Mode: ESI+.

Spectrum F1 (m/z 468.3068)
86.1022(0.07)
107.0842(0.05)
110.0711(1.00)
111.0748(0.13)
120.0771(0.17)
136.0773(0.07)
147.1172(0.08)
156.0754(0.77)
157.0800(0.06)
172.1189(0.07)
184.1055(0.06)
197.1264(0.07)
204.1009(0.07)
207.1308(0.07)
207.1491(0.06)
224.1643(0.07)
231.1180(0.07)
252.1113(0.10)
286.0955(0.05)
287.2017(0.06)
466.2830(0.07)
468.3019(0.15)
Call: Best ion formula, uncertain: C24H42N3O6+. This scan alone may not settle the call. Estimated probability 0.83. Eluted at 4.3 min.
Peak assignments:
- 107.0842 = C8H11+
- 110.0711 = C5H8N3+
- 147.1172 = C11H15+
- 156.0754 = C6H10N3O2+
- 204.1009 = C12H14NO2+
- 207.1491 = C12H19N2O+
- 224.1643 = C13H22NO2+
- 231.1180 = C18H15+
- 252.1113 = C15H14N3O+
- 287.2017 = C19H27O2+
- 468.3019 = C24H42N3O6+ precursor

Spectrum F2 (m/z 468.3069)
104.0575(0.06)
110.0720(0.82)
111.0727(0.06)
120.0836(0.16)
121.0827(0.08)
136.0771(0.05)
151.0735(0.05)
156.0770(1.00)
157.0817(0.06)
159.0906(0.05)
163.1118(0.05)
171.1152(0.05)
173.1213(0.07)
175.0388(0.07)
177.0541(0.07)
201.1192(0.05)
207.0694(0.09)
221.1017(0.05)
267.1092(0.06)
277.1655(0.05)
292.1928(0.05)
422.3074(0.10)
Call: C24H42N3O6+; most likely C24H41N3O6 as [M+H]+. No structure assigned. This scan alone may not settle the call. Estimated probability 0.71. Eluted at 4.3 min.
Peak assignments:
- 110.0720 = C5H8N3+
- 156.0770 = C6H10N3O2+
- 159.0906 = C10H11N2+
- 163.1118 = C11H15O+
- 171.1152 = C13H15+
- 175.0388 = C10H7O3+
- 177.0541 = C10H9O3+
- 221.1017 = C9H17O6+
- 277.1655 = C13H25O6+

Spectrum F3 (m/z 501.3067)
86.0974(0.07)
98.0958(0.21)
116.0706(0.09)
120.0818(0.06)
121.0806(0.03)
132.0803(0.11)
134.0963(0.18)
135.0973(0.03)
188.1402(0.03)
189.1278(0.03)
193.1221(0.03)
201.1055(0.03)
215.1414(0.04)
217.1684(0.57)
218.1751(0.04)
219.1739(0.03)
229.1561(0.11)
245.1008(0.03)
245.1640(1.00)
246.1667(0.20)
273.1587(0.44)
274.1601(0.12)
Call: Fragments with one fitting formula: 134.0963 C9H12N+, 132.0803 C9H10N+, 116.0706 C5H10NO2+, 98.0958 C6H12N+, 86.0974 C5H12N+. Eluted at 4.5 min.

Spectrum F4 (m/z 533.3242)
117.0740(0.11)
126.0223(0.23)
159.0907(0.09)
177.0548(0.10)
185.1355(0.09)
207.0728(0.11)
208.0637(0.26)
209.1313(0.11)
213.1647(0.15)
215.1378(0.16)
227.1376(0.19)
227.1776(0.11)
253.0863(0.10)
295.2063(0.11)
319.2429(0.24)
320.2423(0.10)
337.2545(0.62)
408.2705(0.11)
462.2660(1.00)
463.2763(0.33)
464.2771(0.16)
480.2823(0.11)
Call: [M+NH4]+ of C26H45NO7S; best candidate, uncertain: Taurocholic acid, CC(CCC(=O)NCCS(=O)(=O)O)C1CCC2C3C(O)CC4CC(O)CCC4(C)C3CC(O)C12C. Estimated probability 0.63. Eluted at 4.6 min.
Ranked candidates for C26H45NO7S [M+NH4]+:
- Taurocholic acid, CC(CCC(=O)NCCS(=O)(=O)O)C1CCC2C3C(O)CC4CC(O)CCC4(C)C3CC(O)C12C 0.63
- CC(CCC(=O)NCCS(=O)(=O)O)C1CCC2C3(O)CCC4CC(O)CCC4(C)C3CC(O)C12C 0.11
- CC(CCC(=O)NCCS(=O)(=O)O)C1CCC2C3C(O)CC4CC(O)CCC4(C)C3(O)CCC12C 0.04
- CC(CCC(=O)NCCS(=O)(=O)O)C1CCC2(O)C3C(O)CC4CC(O)CCC4(C)C3CCC12C 0.04
- CC1CC(O)CC2CC(O)C3C(CC(O)C4(C)C(C(C)CCC(=O)NCCS(=O)(=O)O)CCC34)C12 0.04
- not listed 0.14
Peak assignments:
- 117.0740 = C6H13S+
- 126.0223 = C2H8NO3S+
- 159.0907 = C10H11N2+
- 177.0548 = C10H9O3+
- 185.1355 = C11H21S+
- 208.0637 = C7H14NO4S+
- 213.1647 = C16H21+
- 215.1378 = C10H19N2O3+
- 227.1376 = C11H19N2O3+
- 227.1776 = C17H23+
- 408.2705 = C23H38NO5+
- 462.2660 = C26H40NO4S+
- 463.2763 = C26H41NO4S+•

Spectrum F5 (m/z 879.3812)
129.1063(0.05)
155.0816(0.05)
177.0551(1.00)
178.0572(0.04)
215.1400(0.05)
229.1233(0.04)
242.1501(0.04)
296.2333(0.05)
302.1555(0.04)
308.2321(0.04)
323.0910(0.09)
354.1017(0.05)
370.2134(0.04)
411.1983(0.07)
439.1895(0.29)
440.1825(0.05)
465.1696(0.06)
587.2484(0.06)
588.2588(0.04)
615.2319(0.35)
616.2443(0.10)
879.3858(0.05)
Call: Best ion formula, uncertain: C48H55N4O12+. This scan alone may not settle the call. Estimated probability 0.72. Eluted at 4.7 min.
Peak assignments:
- 155.0816 = C7H11N2O2+
- 177.0551 = C10H9O3+
- 215.1400 = C10H19N2O3+
- 296.2333 = C16H30N3O2+
- 308.2321 = C17H30N3O2+
- 588.2588 = C34H38NO8+
- 879.3858 = C48H55N4O12+ precursor

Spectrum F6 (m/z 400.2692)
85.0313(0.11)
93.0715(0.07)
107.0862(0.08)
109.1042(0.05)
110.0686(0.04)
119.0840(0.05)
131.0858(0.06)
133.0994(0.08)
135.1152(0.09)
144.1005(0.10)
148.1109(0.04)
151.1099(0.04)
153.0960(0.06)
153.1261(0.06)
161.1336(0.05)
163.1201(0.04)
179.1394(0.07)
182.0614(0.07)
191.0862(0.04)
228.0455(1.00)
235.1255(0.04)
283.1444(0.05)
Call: Best ion formula, uncertain: C21H38NO6+. This scan alone may not settle the call. Much of the strong signal is not assigned to this ion. Eluted at 4.8 min.

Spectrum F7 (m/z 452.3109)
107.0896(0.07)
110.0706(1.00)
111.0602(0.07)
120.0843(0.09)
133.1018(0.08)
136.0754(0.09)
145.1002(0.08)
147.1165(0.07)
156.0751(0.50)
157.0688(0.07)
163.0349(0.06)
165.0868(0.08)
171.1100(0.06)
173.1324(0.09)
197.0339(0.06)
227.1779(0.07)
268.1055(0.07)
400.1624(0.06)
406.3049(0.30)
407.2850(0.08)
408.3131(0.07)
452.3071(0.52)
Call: C24H42N3O5+; most likely C24H41N3O5 as [M+H]+. No structure assigned. Estimated probability 0.75. Eluted at 4.8 min.
Ranked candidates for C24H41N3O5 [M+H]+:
- O=C(O)CCCCCCCCCCCCCCCCC(=O)NC(Cc1cnc[nH]1)C(=O)O (in silico) 0.20
- not listed 0.80
Peak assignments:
- 110.0706 = C5H8N3+
- 133.1018 = C10H13+
- 136.0754 = C8H10NO+
- 145.1002 = C11H13+
- 147.1165 = C11H15+
- 163.0349 = C4H7N2O5+
- 165.0868 = C5H13N2O4+
- 173.1324 = C13H17+
- 227.1779 = C17H23+
- 406.3049 = C23H40N3O3+
- 452.3071 = C24H42N3O5+ precursor

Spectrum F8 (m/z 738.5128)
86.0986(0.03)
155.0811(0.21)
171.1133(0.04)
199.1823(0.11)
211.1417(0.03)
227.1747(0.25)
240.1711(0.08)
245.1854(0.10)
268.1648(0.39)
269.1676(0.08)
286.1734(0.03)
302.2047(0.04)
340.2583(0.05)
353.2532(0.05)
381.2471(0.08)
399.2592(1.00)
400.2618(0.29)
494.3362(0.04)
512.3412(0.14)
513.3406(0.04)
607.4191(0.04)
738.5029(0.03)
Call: C37H68N7O8+; most likely C37H67N7O8 as [M+H]+. No structure assigned. Class: Carboxylic acids and derivatives. Estimated probability 0.86. Eluted at 4.8 min.
Peak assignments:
- 155.0811 = C7H11N2O2+
- 227.1747 = C12H23N2O2+
- 240.1711 = C12H22N3O2+
- 245.1854 = C12H25N2O3+
- 268.1648 = C13H22N3O3+
- 340.2583 = C18H34N3O3+
- 399.2592 = C19H35N4O5+
- 494.3362 = C25H44N5O5+
- 738.5029 = C37H68N7O8+ precursor

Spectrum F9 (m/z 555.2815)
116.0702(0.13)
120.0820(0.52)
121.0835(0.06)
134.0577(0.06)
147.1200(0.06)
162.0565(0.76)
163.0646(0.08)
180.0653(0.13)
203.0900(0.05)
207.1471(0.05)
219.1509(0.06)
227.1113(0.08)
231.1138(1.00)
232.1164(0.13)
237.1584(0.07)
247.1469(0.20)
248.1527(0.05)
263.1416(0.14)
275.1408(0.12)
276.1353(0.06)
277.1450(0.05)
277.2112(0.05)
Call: C29H39N4O7+; most likely C29H38N4O7 as [M+H]+. No structure assigned. Estimated probability 0.83. Eluted at 4.8 min.
Ranked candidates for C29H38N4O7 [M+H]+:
- CC(C)CC(N)C(=O)NC(C(=O)NC(Cc1ccccc1)C(=O)N1CCCC1C(=O)O)C(O)c1ccc(O)cc1 (in silico) 0.14
- CC(C)CC(NC(=O)C(N)C(O)c1ccc(O)cc1)C(=O)NC(Cc1ccccc1)C(=O)N1CCCC1C(=O)O (in silico) 0.03
- not listed 0.83
Peak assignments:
- 116.0702 = C5H10NO2+
- 180.0653 = C9H10NO3+
- 203.0900 = C9H15O5+
- 207.1471 = C12H19N2O+
- 227.1113 = C8H19O7+
- 231.1138 = C13H15N2O2+
- 237.1584 = C13H21N2O2+
- 247.1469 = C19H19+
- 263.1416 = C19H19O+
- 277.1450 = C17H17N4+
- 277.2112 = C13H29N2O4+

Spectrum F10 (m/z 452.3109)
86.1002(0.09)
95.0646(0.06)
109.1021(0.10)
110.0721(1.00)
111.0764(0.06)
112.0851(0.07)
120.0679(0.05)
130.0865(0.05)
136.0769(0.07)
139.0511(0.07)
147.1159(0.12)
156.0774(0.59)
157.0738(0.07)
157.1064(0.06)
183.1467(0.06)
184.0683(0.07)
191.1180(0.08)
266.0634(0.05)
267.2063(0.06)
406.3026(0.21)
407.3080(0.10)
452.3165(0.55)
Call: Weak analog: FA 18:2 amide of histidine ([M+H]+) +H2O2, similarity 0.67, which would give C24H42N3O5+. Fragments with one fitting formula: 109.1021 C8H13+. Eluted at 4.9 min.

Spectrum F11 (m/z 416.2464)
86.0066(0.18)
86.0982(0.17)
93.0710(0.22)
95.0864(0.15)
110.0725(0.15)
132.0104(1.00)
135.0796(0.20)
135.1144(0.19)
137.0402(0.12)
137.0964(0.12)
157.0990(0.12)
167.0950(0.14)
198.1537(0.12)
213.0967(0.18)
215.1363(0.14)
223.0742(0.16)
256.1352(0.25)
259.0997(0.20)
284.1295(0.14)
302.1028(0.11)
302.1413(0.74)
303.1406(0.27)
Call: Best ion formula, uncertain: C21H38NO5S+. Estimated probability 0.57. Eluted at 5.0 min.
Peak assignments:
- 86.0066 = C3H4NS+
- 95.0864 = C7H11+
- 132.0104 = C4H6NO2S+
- 135.0796 = C9H11O+
- 137.0964 = C9H13O+
- 167.0950 = C9H13NO2+•
- 256.1352 = C13H22NO2S+
- 259.0997 = C12H19O4S+
- 284.1295 = C14H22NO3S+
- 302.1028 = C13H20NO5S+
- 302.1413 = C14H24NO4S+
- 303.1406 = C18H23O2S+

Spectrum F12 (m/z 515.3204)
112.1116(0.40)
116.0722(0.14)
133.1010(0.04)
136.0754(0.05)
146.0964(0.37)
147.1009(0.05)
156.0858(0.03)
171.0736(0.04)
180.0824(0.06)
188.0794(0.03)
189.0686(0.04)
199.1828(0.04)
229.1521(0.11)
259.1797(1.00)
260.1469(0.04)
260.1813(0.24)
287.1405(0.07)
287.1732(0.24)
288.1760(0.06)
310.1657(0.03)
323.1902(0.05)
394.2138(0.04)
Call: C28H43N4O5+; most likely C28H42N4O5 as [M+H]+. No structure assigned. Class: Carboxylic acids and derivatives. Estimated probability 0.82. Eluted at 5.1 min.
Peak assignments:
- 112.1116 = C7H14N+
- 133.1010 = C10H13+
- 136.0754 = C8H10NO+
- 146.0964 = C10H12N+
- 259.1797 = C16H23N2O+
- 287.1405 = C16H19N2O3+
- 287.1732 = C17H23N2O2+

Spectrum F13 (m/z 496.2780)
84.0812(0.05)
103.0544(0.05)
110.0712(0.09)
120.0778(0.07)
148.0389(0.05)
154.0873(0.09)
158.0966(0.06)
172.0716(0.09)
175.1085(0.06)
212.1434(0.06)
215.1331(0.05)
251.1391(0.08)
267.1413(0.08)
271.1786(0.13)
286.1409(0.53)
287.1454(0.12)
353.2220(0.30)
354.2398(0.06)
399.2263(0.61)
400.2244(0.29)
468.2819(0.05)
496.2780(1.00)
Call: Best ion formula, uncertain: C26H39N3NaO5+. This ion alone may not settle the call. Estimated probability 0.68. Eluted at 5.3 min.
Peak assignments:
- 84.0812 = C5H10N+
- 103.0544 = C8H7+
- 110.0712 = C5H8N3+
- 148.0389 = C8H6NO2+
- 158.0966 = C11H12N+
- 212.1434 = C15H18N+
- 468.2819 = C25H39N3NaO4+
- 496.2780 = C26H39N3NaO5+ precursor

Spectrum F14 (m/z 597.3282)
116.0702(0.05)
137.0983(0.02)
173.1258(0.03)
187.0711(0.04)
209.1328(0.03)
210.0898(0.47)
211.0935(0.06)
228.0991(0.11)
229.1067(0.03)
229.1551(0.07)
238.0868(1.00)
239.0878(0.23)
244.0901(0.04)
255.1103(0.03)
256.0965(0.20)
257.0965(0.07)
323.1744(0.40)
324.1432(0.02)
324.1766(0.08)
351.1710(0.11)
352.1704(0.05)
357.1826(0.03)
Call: Best ion formula, uncertain: C32H45N4O7+. This ion alone may not settle the call. Estimated probability 0.71. Eluted at 5.4 min.
Peak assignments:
- 116.0702 = C5H10NO2+
- 187.0711 = C7H11N2O4+
- 229.1551 = C11H21N2O3+
- 238.0868 = C15H12NO2+
- 256.0965 = C15H14NO3+
- 257.0965 = C19H13O+
- 323.1744 = C20H23N2O2+
- 351.1710 = C21H23N2O3+

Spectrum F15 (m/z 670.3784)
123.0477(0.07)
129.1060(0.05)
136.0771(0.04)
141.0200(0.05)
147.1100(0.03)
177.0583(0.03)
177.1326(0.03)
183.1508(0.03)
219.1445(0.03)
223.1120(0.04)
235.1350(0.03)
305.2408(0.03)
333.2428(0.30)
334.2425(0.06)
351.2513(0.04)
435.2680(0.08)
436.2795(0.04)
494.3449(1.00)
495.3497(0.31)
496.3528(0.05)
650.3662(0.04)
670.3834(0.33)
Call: C34H56NO12+; most likely C34H55NO12 as [M+H]+. No structure assigned. Estimated probability 0.86. Eluted at 5.4 min.
Ranked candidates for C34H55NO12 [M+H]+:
- C[N+](C)(C)CC(CC(=O)[O-])OC(=O)CCCCCCCCCCCCCCc1cc(O)cc(OC2OC(C(=O)O)C(O)C(O)C2O)c1 (in silico) 0.22
- not listed 0.78
Peak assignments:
- 333.2428 = C21H33O3+
- 494.3449 = C28H48NO6+
- 670.3834 = C34H56NO12+ precursor

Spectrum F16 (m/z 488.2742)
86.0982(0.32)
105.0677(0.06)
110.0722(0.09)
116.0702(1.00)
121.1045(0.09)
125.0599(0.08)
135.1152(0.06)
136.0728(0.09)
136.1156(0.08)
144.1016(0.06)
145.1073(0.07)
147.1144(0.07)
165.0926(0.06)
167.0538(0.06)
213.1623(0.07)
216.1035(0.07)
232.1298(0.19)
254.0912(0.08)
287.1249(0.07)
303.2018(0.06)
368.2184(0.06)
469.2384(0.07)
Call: C26H38N3O6+; most likely C26H37N3O6 as [M+H]+. No structure assigned. Class: Carboxylic acids and derivatives. This scan alone may not settle the call. Estimated probability 0.72. Eluted at 5.7 min.
Peak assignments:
- 116.0702 = C5H10NO2+
- 125.0599 = C7H9O2+
- 144.1016 = C7H14NO2+
- 167.0538 = C5H11O6+
- 213.1623 = C16H21+
- 254.0912 = C14H12N3O2+

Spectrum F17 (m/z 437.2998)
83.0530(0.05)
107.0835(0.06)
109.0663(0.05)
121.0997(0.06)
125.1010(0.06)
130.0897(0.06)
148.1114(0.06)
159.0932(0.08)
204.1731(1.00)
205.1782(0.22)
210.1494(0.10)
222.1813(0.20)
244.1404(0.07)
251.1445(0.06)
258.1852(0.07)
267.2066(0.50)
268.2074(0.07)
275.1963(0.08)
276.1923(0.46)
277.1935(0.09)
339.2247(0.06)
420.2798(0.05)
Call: Best ion formula, uncertain: C24H41N2O5+. Estimated probability 0.68. Eluted at 5.7 min.
Peak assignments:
- 121.0997 = C9H13+
- 148.1114 = C10H14N+
- 204.1731 = C14H22N+
- 210.1494 = C12H20NO2+
- 258.1852 = C17H24NO+
- 267.2066 = C15H27N2O2+
- 275.1963 = C13H27N2O4+
- 339.2247 = C18H31N2O4+

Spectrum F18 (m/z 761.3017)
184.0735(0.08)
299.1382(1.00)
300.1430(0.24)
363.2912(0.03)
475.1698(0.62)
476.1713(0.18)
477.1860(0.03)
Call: Tentatively Bilirubin glucuronide, C=CC1=C(C)C(=Cc2[nH]c(Cc3[nH]c(C=C4NC(=O)C(C)=C4C=C)c(C)c3CCC(=O)O)c(CCC(=O)OC3OC(C(=O)O)C(O)C(O)C3O)c2C)NC1=O or a related isomer (C39H44N4O12, [M+H]+). Class: Tetrapyrroles and derivatives. Estimated probability 0.52. Eluted at 5.7 min.
Ranked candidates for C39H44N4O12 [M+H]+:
- Bilirubin glucuronide, C=CC1=C(C)C(=Cc2[nH]c(Cc3[nH]c(C=C4NC(=O)C(C)=C4C=C)c(C)c3CCC(=O)O)c(CCC(=O)OC3OC(C(=O)O)C(O)C(O)C3O)c2C)NC1=O 0.23
- mono(glucosyluronic acid)bilirubin, C=CC1=C(C)C(=Cc2[nH]c(Cc3[nH]c(C=C4NC(=O)C(C)=C4C=C)c(C)c3CCC(=O)OC3OC(C(=O)O)C(O)C(O)C3O)c(CCC(=O)O)c2C)NC1=O 0.21
- C=CC1=C(C)C(=Cc2[nH]c(Cc3[nH]c(C=C4NC(=O)C(C)=C4C=C)c(C)c3CCC(=O)O)c(CCC(=O)OC3C(O)C(O)OC(C(=O)O)C3O)c2C)NC1=O 0.03
- C=CC1=C(C)C(=Cc2[nH]c(Cc3[nH]c(C=C4NC(=O)C(C)=C4C=C)c(C)c3CCC(=O)O)c(CCC(=O)OC3C(O)OC(C(=O)O)C(O)C3O)c2C)NC1=O 0.03
- not listed 0.50
Peak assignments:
- 299.1382 = C17H19N2O3+

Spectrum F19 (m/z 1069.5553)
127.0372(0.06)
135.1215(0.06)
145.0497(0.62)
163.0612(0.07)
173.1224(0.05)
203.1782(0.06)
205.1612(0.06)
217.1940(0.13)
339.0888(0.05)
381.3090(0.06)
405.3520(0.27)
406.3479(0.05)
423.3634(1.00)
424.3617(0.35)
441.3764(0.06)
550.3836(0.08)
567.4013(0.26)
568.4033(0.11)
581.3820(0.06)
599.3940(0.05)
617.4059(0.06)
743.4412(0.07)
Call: Tentatively Soyasaponin bg, CC1=C(O)C(=O)CC(OC2CC(C)(C)CC3C4=CCC5C6(C)CCC(OC7OC(C(=O)O)C(O)C(O)C7OC7OC(CO)C(O)C(O)C7OC7OC(C)C(O)C(O)C7O)C(C)(CO)C6CCC5(C)C4(C)CCC23C)O1 or a related isomer (C54H84O21, [M+H]+). Estimated probability 0.67. Eluted at 5.7 min.
Ranked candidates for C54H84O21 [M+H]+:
- Soyasaponin bg, CC1=C(O)C(=O)CC(OC2CC(C)(C)CC3C4=CCC5C6(C)CCC(OC7OC(C(=O)O)C(O)C(O)C7OC7OC(CO)C(O)C(O)C7OC7OC(C)C(O)C(O)C7O)C(C)(CO)C6CCC5(C)C4(C)CCC23C)O1 0.67
- not listed 0.33
Peak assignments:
- 145.0497 = C6H9O4+
- 203.1782 = C15H23+
- 217.1940 = C16H25+
- 339.0888 = C12H19O11+
- 405.3520 = C30H45+
- 423.3634 = C30H47O+
- 599.3940 = C36H55O7+
- 743.4412 = C35H67O16+

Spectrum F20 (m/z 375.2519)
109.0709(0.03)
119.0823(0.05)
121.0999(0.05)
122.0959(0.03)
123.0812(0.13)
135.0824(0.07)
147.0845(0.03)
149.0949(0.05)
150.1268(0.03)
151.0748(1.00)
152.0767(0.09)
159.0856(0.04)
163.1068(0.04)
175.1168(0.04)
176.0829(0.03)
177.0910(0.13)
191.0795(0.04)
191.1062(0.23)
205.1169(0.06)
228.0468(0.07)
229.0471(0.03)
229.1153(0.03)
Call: Best ion formula, uncertain: C23H35O4+. This scan alone may not settle the call. Estimated probability 0.90. Eluted at 5.7 min.
Ranked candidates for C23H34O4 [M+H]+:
- CCC(=O)C(CCC(=CCCc1ccc(OC)c(OC)c1)CC)C(=O)CC 0.10
- not listed 0.90
Peak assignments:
- 121.0999 = C9H13+
- 123.0812 = C8H11O+
- 149.0949 = C10H13O+
- 151.0748 = C9H11O2+
- 177.0910 = C11H13O2+
- 191.1062 = C12H15O2+

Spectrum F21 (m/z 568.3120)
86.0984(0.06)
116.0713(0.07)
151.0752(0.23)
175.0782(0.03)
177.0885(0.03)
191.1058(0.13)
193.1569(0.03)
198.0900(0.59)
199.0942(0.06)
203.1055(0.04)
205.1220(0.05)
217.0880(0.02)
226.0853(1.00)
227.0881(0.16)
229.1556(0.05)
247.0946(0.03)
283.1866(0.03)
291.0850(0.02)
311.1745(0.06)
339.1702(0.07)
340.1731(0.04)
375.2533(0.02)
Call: The ion is C29H46NO10+. This scan alone may not settle the call. Estimated probability 0.97. Eluted at 5.8 min.
Peak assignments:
- 151.0752 = C9H11O2+
- 191.1058 = C12H15O2+
- 198.0900 = C13H12NO+
- 205.1220 = C13H17O2+
- 226.0853 = C14H12NO2+
- 340.1731 = C17H26NO6+

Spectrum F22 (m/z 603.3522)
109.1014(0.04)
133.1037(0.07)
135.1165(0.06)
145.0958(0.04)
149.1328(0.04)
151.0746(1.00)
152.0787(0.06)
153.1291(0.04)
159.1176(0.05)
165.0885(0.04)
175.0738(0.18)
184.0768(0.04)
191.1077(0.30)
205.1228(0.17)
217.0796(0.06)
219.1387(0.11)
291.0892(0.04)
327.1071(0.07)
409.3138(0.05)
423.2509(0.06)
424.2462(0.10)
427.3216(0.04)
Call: Best ion formula, uncertain: C34H51O9+. Estimated probability 0.89. Eluted at 6.0 min.
Peak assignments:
- 109.1014 = C8H13+
- 135.1165 = C10H15+
- 149.1328 = C11H17+
- 151.0746 = C9H11O2+
- 159.1176 = C12H15+
- 175.0738 = C11H11O2+
- 191.1077 = C12H15O2+
- 205.1228 = C13H17O2+
- 219.1387 = C14H19O2+
- 327.1071 = C15H19O8+
- 423.2509 = C27H35O4+

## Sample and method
Species: Mus musculus
Instrument: maXis
Study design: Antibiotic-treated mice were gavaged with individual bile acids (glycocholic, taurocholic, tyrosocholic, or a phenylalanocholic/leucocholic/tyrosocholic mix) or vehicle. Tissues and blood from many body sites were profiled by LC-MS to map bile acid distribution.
Preparation in this study: Frozen tissue extracted with methanol-water (7:3), sulfadimethoxine internal standard; reverse phase C18 LC, ESI positive, maXis Impact HD QTOF.
Material: caecum
Extract: methanol-water (7:3)
Treatment: gavage of Taurocholic acid
Health: healthy
Background: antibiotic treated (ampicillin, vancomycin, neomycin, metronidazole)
Method: C18 reverse phase, ESI positive, maXis Impact HD
Project: Antibiotic Mice All Tissue
